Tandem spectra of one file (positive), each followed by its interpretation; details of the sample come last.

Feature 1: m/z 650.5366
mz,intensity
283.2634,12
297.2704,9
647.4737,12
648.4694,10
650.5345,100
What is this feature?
Ion formula probably C37H73NNaO6+. This ion alone may not settle the call. It comes off at 12.5 min.

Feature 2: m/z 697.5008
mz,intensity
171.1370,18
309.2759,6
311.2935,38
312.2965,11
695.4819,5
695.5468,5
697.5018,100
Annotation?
Ranked ion formulas (unconfirmed): C36H74O10P+, score 0.09. It comes off at 11.8 min.

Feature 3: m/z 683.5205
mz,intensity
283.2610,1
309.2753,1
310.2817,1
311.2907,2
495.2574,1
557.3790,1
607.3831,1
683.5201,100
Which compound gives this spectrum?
Ion formula probably C41H72NaO6+. This ion alone may not settle the call. (p = 0.80). It comes off at 13.8 min.
Peak assignments: 683.5201 precursor; 557.3790 C32H54NaO6+; 311.2907 C20H39O2+; 283.2610 C18H35O2+

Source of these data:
Species named by the depositors: Homo sapiens
Instrument: maXis
Sample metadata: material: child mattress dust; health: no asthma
Study: Mattress Dust
Keywords: asthma
